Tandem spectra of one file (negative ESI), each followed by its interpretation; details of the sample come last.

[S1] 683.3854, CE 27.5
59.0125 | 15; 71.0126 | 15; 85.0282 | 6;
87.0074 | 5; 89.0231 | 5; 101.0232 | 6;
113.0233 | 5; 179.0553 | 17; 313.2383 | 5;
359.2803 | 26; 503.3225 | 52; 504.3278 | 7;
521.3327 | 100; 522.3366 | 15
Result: Mass differences fit C6H12O6 to 503.3225, C12H20O10 to 359.2803.

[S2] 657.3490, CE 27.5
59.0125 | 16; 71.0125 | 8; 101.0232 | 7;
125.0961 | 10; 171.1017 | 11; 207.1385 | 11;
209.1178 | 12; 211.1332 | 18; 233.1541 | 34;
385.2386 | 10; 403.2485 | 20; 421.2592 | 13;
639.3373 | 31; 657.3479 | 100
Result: Best ion formula, uncertain: C33H53O13-.

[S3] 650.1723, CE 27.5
297.0770 | 9 C17H13O5-; 353.0657 | 12; 368.0992 | 26 C16H18NO9-;
369.0590 | 7; 383.0759 | 9; 410.0883 | 12 C21H16NO8-;
440.0995 | 15 C22H18NO9-; 488.1411 | 9 C20H26NO13-; 530.1306 | 33 C25H24NO12-;
560.1420 | 8 C26H26NO13- loss of C3H6O3; 593.1506 | 32; 609.1481 | 8 C27H29O16- loss of C2H3N;
632.1652 | 11 C29H30NO15- loss of H2O; 650.1727 | 100 C29H32NO16- (precursor)
Result: Best ion formula, uncertain: C29H32NO16-.

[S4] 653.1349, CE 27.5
88.9868 | 15; 133.0287 | 4; 298.0468 | 4;
311.0554 | 5; 312.0635 | 6; 313.0700 | 5;
339.0505 | 8; 369.0611 | 29; 381.0610 | 4;
399.0720 | 30 C20H15O9-; 429.0830 | 6 C21H17O10-; 459.0925 | 12;
563.1404 | 100 C26H27O14- loss of C2H2O4; 564.1428 | 16
Result: Best ion formula, uncertain: C28H29O18-.

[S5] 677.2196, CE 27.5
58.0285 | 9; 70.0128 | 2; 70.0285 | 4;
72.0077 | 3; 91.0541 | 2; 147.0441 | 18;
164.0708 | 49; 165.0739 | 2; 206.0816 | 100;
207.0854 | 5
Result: Formula candidates: C39H32F3N4O2S- (92% of fragment height).

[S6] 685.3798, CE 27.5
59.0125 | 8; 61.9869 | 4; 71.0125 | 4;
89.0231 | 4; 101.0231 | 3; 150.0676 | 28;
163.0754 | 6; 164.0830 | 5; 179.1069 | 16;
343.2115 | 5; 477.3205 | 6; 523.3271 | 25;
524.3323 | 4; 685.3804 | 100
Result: Low-mass fragments fit 164.0830 C8H10N3O-.

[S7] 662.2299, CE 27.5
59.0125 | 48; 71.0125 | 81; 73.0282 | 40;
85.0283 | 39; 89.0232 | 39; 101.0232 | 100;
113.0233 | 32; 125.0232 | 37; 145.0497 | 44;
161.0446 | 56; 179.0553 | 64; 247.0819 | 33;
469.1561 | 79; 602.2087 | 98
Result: Composition C28H40NO17-; not identified further.

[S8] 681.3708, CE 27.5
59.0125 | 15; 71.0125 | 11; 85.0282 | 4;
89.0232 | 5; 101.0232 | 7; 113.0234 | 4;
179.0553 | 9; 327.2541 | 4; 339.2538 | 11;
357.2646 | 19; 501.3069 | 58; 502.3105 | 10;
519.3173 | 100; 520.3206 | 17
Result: Formula candidates: C33H53N4O11- (100% of fragment height).

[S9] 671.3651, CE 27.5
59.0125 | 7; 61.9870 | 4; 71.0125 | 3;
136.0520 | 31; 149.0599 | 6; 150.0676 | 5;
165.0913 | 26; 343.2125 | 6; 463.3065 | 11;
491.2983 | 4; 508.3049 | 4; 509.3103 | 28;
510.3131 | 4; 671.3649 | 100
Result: Formula candidates: C35H51N4O9- (96% of fragment height).

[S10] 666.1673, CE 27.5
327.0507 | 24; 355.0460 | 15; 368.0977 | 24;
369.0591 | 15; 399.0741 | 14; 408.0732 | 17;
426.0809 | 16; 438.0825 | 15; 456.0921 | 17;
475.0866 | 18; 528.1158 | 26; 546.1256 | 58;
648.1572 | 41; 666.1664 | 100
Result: Formula candidates: C33H33ClN3O8S- (96% of fragment height).

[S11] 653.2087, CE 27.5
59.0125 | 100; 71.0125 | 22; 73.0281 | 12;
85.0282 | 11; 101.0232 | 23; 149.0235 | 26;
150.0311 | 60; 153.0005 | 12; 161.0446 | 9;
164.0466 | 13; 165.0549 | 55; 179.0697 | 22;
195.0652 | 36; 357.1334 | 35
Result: Low-mass fragments fit 164.0466 C7H6N3O2-, 150.0311 C6H4N3O2-.

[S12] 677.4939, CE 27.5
81.0332 | 6 C3H3N3-•; 83.0489 | 18; 207.1497 | 1;
224.1760 | 3 C10H20N6-•; 225.1602 | 13 C10H19N5O-•; 341.2922 | 1 C18H37N4O2-;
353.0303 | 1; 367.2697 | 1; 433.3159 | 1 C19H41N6O5-;
450.3443 | 2; 451.3285 | 6; 452.3301 | 1;
659.4860 | 1 C36H63N6O5- loss of H2O; 677.4963 | 100 C36H65N6O6- (precursor)
Result: Best ion formula, uncertain: C36H65N6O6-.

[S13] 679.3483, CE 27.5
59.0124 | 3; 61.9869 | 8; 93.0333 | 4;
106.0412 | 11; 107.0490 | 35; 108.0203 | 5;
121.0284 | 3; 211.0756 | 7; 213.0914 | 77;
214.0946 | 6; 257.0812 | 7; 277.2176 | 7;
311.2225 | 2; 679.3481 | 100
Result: Low-mass fragments fit 108.0203 C4H2N3O-, 106.0412 C5H4N3-.

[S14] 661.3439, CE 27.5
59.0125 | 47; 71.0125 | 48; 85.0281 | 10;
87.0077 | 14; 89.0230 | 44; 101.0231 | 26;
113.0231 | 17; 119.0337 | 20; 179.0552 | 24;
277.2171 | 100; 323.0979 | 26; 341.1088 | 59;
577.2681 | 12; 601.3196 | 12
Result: Best ion formula, uncertain: C32H53O14-. The call may need more than this one scan.

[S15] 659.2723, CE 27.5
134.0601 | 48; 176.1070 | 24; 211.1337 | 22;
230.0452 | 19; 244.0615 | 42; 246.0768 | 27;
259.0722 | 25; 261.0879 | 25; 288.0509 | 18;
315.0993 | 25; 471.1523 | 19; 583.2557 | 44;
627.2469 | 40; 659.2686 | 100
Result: Formula candidates: C35H39N4O9- (91% of fragment height). Mass differences fit CH4O to 627.2469.

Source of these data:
Study organism: Passiflora edulis
Acquired on: Q Exactive
Title: Reference metabolome of Passiflora edulis, several tissues, redundant spectra removed
